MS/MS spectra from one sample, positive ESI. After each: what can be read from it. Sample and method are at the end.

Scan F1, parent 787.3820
70.065  999 [C4H8N+]
72.081  209 [C4H10N+]
84.045  70 [C4H6NO+]
84.081  160 [C5H10N+]
86.096  753 [C5H12N+]
110.071  64 [C5H8N3+]
127.086  66 [C6H11N2O+]
129.102  215
143.118  61 [C7H15N2O+]
155.081  150 [C7H11N2O2+]
157.097  93 [C7H13N2O2+]
167.082  176 [C8H11N2O2+]
173.129  57 [C8H17N2O2+]
185.092  175 [C8H13N2O3+]
201.123  142 [C9H17N2O3+]
211.144  52 [C11H19N2O2+]
217.083  69 [C9H9N6O+]
224.103  169 [C10H14N3O3+]
226.118  54 [C10H16N3O3+]
242.114  56
245.077  177 [C9H13N2O6+]
298.176  54 [C14H24N3O4+]
Annotation: Ion C33H55N8O14+, likely [M+H]+ of C33H54N8O14; structure open. Class: Polypeptides. Confidence 0.75. tR 2.7 min.

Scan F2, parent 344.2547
70.065  129 [C4H8N+]
72.081  264 [C4H10N+]
86.097  999 [C5H12N+]
143.118  47 [C7H15N2O+]
185.165  348 [C10H21N2O+]
199.180  159 [C11H23N2O+]
213.160  92 [C11H21N2O2+]
227.176  52 [C12H23N2O2+]
231.171  41 [C11H23N2O3+]
Annotation: [M+H]+ of C17H33N3O4; a weak lead is Val-Leu-Ile, CCC(C)C(NC(=O)C(CC(C)C)NC(=O)C(N)C(C)C)C(=O)O or something close to it. Class: Polypeptides. Confidence 0.51. tR 2.7 min.

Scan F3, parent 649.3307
55.055  70 [C4H7+]
70.065  482 [C4H8N+]
72.081  999 [C4H10N+]
84.044  81 [C4H6NO+]
84.081  156 [C5H10N+]
86.097  405 [C5H12N+]
110.071  103 [C5H8N3+]
120.081  500 [C8H10N+]
129.102  225
136.075  81 [C8H10NO+]
157.097  152 [C7H13N2O2+]
169.097  104 [C8H13N2O2+]
172.071  145 [C6H10N3O3+]
214.119  69 [C9H16N3O3+]
223.108  81 [C11H15N2O3+]
226.119  85 [C10H16N3O3+]
231.149  61 [C14H19N2O+]
271.139  73
274.118  63 [C14H16N3O3+]
319.140  130 [C15H19N4O4+]
370.207  66 [C15H32NO9+]
649.333  65 [C29H45N8O9+ precursor]
Annotation: Ion C29H45N8O9+, likely [M+H]+ of C29H44N8O9; structure open. Confidence 0.83. tR 2.7 min.

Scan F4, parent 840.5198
70.065  999 [C4H8N+]
84.081  60 [C5H10N+]
86.097  528 [C5H12N+]
110.071  69 [C5H8N3+]
120.081  232 [C8H10N+]
127.087  65 [C6H11N2O+]
129.103  308
130.086  66 [C6H12NO2+]
147.113  157 [C6H15N2O2+]
155.082  839 [C7H11N2O2+]
197.129  51 [C10H17N2O2+]
199.180  79 [C11H23N2O+]
218.150  117 [C9H20N3O3+]
243.133  59 [C11H19N2O4+]
256.129  68 [C11H18N3O4+]
284.124  869
300.156  54
331.236  59 [C16H27N8+]
369.214  71
397.209  196
468.249  52
614.347  133 [C22H48N9O11+]
Annotation: Ion C39H70N9O11+, likely [M+H]+ of C39H69N9O11; structure open. Confidence 0.75. tR 2.7 min.

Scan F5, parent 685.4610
70.065  999 [C4H8N+]
72.081  767 [C4H10N+]
84.045  119 [C4H6NO+]
84.081  181 [C5H10N+]
86.097  777 [C5H12N+]
101.071  147 [C4H9N2O+]
110.071  248 [C5H8N3+]
129.102  229
130.086  183 [C6H12NO2+]
143.118  378 [C7H15N2O+]
147.113  192 [C6H15N2O2+]
171.113  281 [C8H15N2O2+]
183.149  286 [C10H19N2O+]
200.139  141 [C9H18N3O2+]
212.102  153 [C7H12N6O2+•]
228.134  149 [C10H18N3O3+]
230.114  113
244.129  153 [C10H18N3O4+]
270.181  194 [C13H24N3O3+]
317.218  152 [C14H29N4O4+]
327.203  121
685.455  108 [C32H61N8O8+ precursor]
Annotation: Ion formula probably C32H61N8O8+. Confidence 0.69. tR 2.7 min.

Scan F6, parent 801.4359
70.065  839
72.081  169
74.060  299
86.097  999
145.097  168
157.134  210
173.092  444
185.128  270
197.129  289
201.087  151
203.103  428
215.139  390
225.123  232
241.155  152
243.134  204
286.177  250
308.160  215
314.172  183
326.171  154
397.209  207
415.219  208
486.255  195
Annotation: By mass alone: 173.092 C7H13N2O3+, 157.134 C8H17N2O+, 145.097 C6H13N2O2+, 86.097 C5H12N+, 74.060 C3H8NO+, 72.081 C4H10N+, 70.065 C4H8N+. Often a marker: 86.097 (leucine or isoleucine immonium), 70.065 (proline immonium); isomers are possible. tR 2.7 min.

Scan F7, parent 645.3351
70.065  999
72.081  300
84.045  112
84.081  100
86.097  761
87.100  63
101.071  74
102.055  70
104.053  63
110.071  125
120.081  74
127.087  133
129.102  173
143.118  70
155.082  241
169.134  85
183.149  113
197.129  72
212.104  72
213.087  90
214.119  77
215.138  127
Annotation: By mass alone: 169.134 C9H17N2O+, 155.082 C7H11N2O2+, 143.118 C7H15N2O+, 127.087 C6H11N2O+, 120.081 C8H10N+, 110.071 C5H8N3+, 102.055 C4H8NO2+, 101.071 C4H9N2O+, 86.097 C5H12N+, 84.081 C5H10N+, 84.045 C4H6NO+, 72.081 C4H10N+, 70.065 C4H8N+. Often a marker: 86.097 (leucine or isoleucine immonium), 70.065 (proline immonium); isomers are possible. tR 2.7 min.

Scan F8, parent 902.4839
70.065  900 [C4H8N+]
74.060  320 [C3H8NO+]
86.097  999 [C5H12N+]
102.055  214 [C4H8NO2+]
173.092  637 [C7H13N2O3+]
185.093  347 [C8H13N2O3+]
185.128  317 [C9H17N2O2+]
197.129  416 [C10H17N2O2+]
201.087  235 [C8H13N2O4+]
215.139  609 [C10H19N2O3+]
225.123  215 [C11H17N2O3+]
241.155  235 [C12H21N2O3+]
243.134  284 [C11H19N2O4+]
268.164  238 [C11H20N6O2+•]
286.175  340 [C11H22N6O3+•]
304.150  645 [C12H22N3O6+]
308.160  357 [C15H22N3O4+]
326.171  386 [C15H24N3O5+]
375.187  276
397.208  308
415.220  208
486.257  257
Annotation: Ion formula probably C39H68N9O15+. Confidence 0.66. tR 2.7 min.

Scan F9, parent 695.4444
70.065  879 [C4H8N+]
72.081  255 [C4H10N+]
74.060  57 [C3H8NO+]
84.081  477 [C5H10N+]
86.097  966 [C5H12N+]
110.071  191 [C5H8N3+]
116.071  163 [C5H10NO2+]
120.081  270 [C8H10N+]
129.102  266
136.076  179 [C8H10NO+]
155.082  999 [C7H11N2O2+]
169.098  104 [C8H13N2O2+]
199.181  112 [C11H23N2O+]
217.119  52 [C9H17N2O4+]
226.120  109 [C12H18O4+•]
240.170  179 [C12H22N3O2+]
268.165  779 [C13H22N3O3+]
339.204  61
353.255  219
381.250  283
496.314  62 [C24H42N5O6+]
695.451  51 [C33H59N8O8+ precursor]
Annotation: Ion C33H59N8O8+, likely [M+H]+ of C33H58N8O8; structure open. Confidence 0.77. tR 2.7 min.

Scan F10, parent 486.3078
70.065  448 [C4H8N+]
72.081  55 [C4H10N+]
84.081  999 [C5H10N+]
86.097  213 [C5H12N+]
110.071  48 [C5H8N3+]
120.081  112 [C8H10N+]
129.102  206
197.165  72 [C11H21N2O+]
217.134  195 [C13H17N2O+]
231.149  66 [C14H19N2O+]
245.129  171 [C14H17N2O2+]
458.313  50 [C25H40N5O3+]
469.282  53 [C26H37N4O4+]
Annotation: Ion C26H40N5O4+, likely [M+H]+ of C26H39N5O4; structure open. Class: Carboxylic acids and derivatives. Confidence 0.80. tR 2.7 min.
Ranked candidates for C26H39N5O4 [M+H]+: CC(C)CC1NC(=O)C(CCCCN)NC(=O)C(Cc2ccccc2)NC(=O)C2CCCN2C1=O (in silico) (8%); CCC(C)C1NC(=O)C(CCCCN)NC(=O)C(Cc2ccccc2)NC(=O)C2CCCN2C1=O (in silico) (6%); something else (86%)

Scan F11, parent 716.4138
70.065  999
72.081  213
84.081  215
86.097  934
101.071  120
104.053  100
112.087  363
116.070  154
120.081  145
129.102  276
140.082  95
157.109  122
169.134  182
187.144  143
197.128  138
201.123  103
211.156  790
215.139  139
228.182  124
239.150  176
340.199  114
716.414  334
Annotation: By mass alone: 169.134 C9H17N2O+, 157.109 C6H13N4O+, 140.082 C6H10N3O+, 120.081 C8H10N+, 116.070 C5H10NO2+, 112.087 C5H10N3+, 101.071 C4H9N2O+, 86.097 C5H12N+, 84.081 C5H10N+, 72.081 C4H10N+, 70.065 C4H8N+. Often a marker: 86.097 (leucine or isoleucine immonium), 84.081 (lysine or pipecolate immonium), 70.065 (proline immonium); isomers are possible. tR 2.8 min.

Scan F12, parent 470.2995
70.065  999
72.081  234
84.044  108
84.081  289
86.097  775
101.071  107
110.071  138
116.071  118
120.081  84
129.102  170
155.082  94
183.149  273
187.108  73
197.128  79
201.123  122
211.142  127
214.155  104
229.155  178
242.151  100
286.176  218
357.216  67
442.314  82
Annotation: By mass alone: 155.082 C7H11N2O2+, 120.081 C8H10N+, 116.071 C5H10NO2+, 110.071 C5H8N3+, 101.071 C4H9N2O+, 86.097 C5H12N+, 84.081 C5H10N+, 84.044 C4H6NO+, 72.081 C4H10N+, 70.065 C4H8N+. Often a marker: 86.097 (leucine or isoleucine immonium), 84.081 (lysine or pipecolate immonium), 70.065 (proline immonium); isomers are possible. tR 2.8 min.

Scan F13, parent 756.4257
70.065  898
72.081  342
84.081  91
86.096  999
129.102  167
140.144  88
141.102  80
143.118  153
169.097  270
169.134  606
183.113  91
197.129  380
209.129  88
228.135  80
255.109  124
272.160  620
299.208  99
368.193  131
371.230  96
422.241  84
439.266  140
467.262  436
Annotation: By mass alone: 169.134 C9H17N2O+, 169.097 C8H13N2O2+, 143.118 C7H15N2O+, 141.102 C7H13N2O+, 140.144 C9H18N+, 86.096 C5H12N+, 84.081 C5H10N+, 72.081 C4H10N+, 70.065 C4H8N+. Often a marker: 86.096 (leucine or isoleucine immonium), 70.065 (proline immonium); isomers are possible. tR 2.8 min.

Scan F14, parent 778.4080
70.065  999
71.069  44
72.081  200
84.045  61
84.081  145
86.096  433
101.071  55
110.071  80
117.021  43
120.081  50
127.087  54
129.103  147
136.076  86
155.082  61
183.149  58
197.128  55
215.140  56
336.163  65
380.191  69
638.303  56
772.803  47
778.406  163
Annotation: By mass alone: 155.082 C7H11N2O2+, 136.076 C8H10NO+, 127.087 C6H11N2O+, 110.071 C5H8N3+, 101.071 C4H9N2O+, 86.096 C5H12N+, 84.081 C5H10N+, 84.045 C4H6NO+, 72.081 C4H10N+, 70.065 C4H8N+. Often a marker: 86.096 (leucine or isoleucine immonium), 70.065 (proline immonium); isomers are possible. tR 2.8 min.

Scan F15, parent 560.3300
70.065  290 [C4H8N+]
72.081  294 [C4H10N+]
84.045  66 [C4H6NO+]
84.081  73 [C5H10N+]
86.097  999 [C5H12N+]
101.071  97 [C4H9N2O+]
110.071  51 [C5H8N3+]
129.102  68
132.102  58 [C6H14NO2+]
143.118  59 [C7H15N2O+]
159.092  125 [C10H11N2+]
187.108  213 [C8H15N2O3+]
187.144  90 [C9H19N2O2+]
197.128  87 [C10H17N2O2+]
201.123  179 [C9H17N2O3+]
215.103  83 [C9H15N2O4+]
215.139  92 [C10H19N2O3+]
217.083  64 [C8H13N2O5+]
229.118  76 [C10H17N2O4+]
312.155  92 [C14H22N3O5+]
330.166  144 [C14H24N3O6+]
401.241  57 [C18H33N4O6+]
Annotation: Ion formula probably C25H46N5O9+. The call may need more than this one scan. Confidence 0.61. tR 2.8 min.

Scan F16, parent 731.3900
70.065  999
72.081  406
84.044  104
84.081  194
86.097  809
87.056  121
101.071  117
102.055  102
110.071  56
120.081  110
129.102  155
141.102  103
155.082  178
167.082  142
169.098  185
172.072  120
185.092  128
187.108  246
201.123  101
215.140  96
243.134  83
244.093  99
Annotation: Formula candidates: C42H55N2O9+ 0.14. By mass alone: 172.072 C6H10N3O3+, 169.098 C8H13N2O2+, 167.082 C8H11N2O2+, 155.082 C7H11N2O2+, 141.102 C7H13N2O+, 120.081 C8H10N+, 110.071 C5H8N3+, 102.055 C4H8NO2+, 101.071 C4H9N2O+, 87.056 C3H7N2O+, 86.097 C5H12N+, 84.081 C5H10N+, 84.044 C4H6NO+, 72.081 C4H10N+, 70.065 C4H8N+. Often a marker: 86.097 (leucine or isoleucine immonium), 84.081 (lysine or pipecolate immonium), 70.065 (proline immonium); isomers are possible. tR 2.8 min.

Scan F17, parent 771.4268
70.065  999 [C4H8N+]
72.081  361 [C4H10N+]
84.081  89 [C5H10N+]
86.097  394 [C5H12N+]
110.071  41 [C5H8N3+]
120.081  52 [C8H10N+]
129.102  56
136.076  80 [C8H10NO+]
183.149  41 [C10H19N2O+]
185.165  46 [C10H21N2O+]
216.098  131
229.155  652 [C11H21N2O3+]
242.077  119 [C9H12N3O5+]
260.088  46
331.124  95
430.196  40
Annotation: Ion formula probably C34H59N8O12+. Confidence 0.69. tR 2.8 min.

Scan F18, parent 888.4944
70.065  237 [C4H8N+]
72.081  999 [C4H10N+]
84.081  259 [C5H10N+]
86.096  711 [C5H12N+]
129.102  356
130.086  246 [C6H12NO2+]
143.081  256 [C6H11N2O2+]
143.118  174 [C7H15N2O+]
147.113  268 [C6H15N2O2+]
159.092  957 [C10H11N2+]
183.149  236 [C10H19N2O+]
197.129  154 [C10H17N2O2+]
198.087  188 [C8H12N3O3+]
204.135  523 [C8H18N3O3+]
211.144  309 [C11H19N2O2+]
216.099  174
226.119  156 [C10H16N3O3+]
258.145  187 [C11H20N3O4+]
269.125  193 [C11H17N4O4+]
287.135  214
390.215  338
400.221  184
Annotation: Ion formula probably C41H66N11O11+. Confidence 0.65. tR 2.8 min.

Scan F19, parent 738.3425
70.065  999 [C4H8N+]
72.081  265 [C4H10N+]
74.060  70 [C3H8NO+]
84.045  213 [C4H6NO+]
84.081  110 [C5H10N+]
86.097  733 [C5H12N+]
101.071  113 [C4H9N2O+]
110.071  255 [C5H8N3+]
116.071  56 [C5H10NO2+]
120.081  418 [C8H10N+]
129.102  225
136.076  267 [C8H10NO+]
152.925  60
209.091  69
215.141  64 [C13H20NaO+]
216.100  69
244.127  55 [C8H19N3NaO4+]
271.105  93 [C13H16N2NaO3+]
363.163  76
370.173  68
738.346  330 [C34H49N7NaO10+ precursor]
Annotation: Ion formula probably C34H49N7NaO10+. Another ion of the same compound would help confirm this. Confidence 0.81. tR 2.8 min.

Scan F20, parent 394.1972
70.065  161 [C4H8N+]
72.081  67 [C4H10N+]
84.081  51 [C5H10N+]
86.097  999 [C5H12N+]
110.071  59 [C5H8N3+]
120.081  322 [C8H10N+]
136.076  53 [C8H10NO+]
166.086  226 [C9H12NO2+]
183.113  167 [C9H15N2O2+]
200.140  43 [C9H18N3O2+]
201.124  207 [C9H17N2O3+]
229.118  190 [C10H17N2O4+]
281.113  96 [C13H17N2O5+]
282.142  57
Annotation: Ion C19H28N3O6+, likely [M+H]+ of C19H27N3O6; structure open. Confidence 0.99. tR 2.8 min.
Ranked candidates for C19H27N3O6 [M+H]+: Ile-Asp-Phe, CCC(C)C(N)C(=O)NC(CC(=O)O)C(=O)NC(Cc1ccccc1)C(=O)O (30%); Leu-Asp-Phe, CC(C)CC(N)C(=O)NC(CC(=O)O)C(=O)NC(Cc1ccccc1)C(=O)O (12%); something else (58%)

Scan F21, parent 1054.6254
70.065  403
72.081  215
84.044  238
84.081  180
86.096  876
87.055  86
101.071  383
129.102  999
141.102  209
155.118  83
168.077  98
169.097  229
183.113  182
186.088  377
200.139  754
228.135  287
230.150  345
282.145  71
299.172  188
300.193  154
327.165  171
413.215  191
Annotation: By mass alone: 169.097 C8H13N2O2+, 168.077 C7H10N3O2+, 155.118 C8H15N2O+, 141.102 C7H13N2O+, 101.071 C4H9N2O+, 87.055 C3H7N2O+, 86.096 C5H12N+, 84.081 C5H10N+, 84.044 C4H6NO+, 72.081 C4H10N+, 70.065 C4H8N+. Often a marker: 86.096 (leucine or isoleucine immonium), 84.081 (lysine or pipecolate immonium), 84.044 (glutamate or glutamine fragment); isomers are possible. tR 2.8 min.

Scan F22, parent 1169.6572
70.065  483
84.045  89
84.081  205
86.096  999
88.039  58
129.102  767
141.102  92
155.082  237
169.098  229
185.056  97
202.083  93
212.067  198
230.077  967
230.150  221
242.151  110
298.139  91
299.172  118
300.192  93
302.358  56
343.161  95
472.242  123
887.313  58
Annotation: By mass alone: 169.098 C8H13N2O2+, 155.082 C7H11N2O2+, 141.102 C7H13N2O+, 88.039 C3H6NO2+, 86.096 C5H12N+, 84.081 C5H10N+, 84.045 C4H6NO+, 70.065 C4H8N+. Often a marker: 86.096 (leucine or isoleucine immonium), 84.081 (lysine or pipecolate immonium), 70.065 (proline immonium); isomers are possible. tR 2.8 min.

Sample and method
Source: Mus musculus
Acquired on: Q Exactive
Method: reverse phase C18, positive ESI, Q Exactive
Material: jejunum
Extract: methanol-water (1:1)
Data set: ABX 3D Mouse Plates 1-16
MassIVE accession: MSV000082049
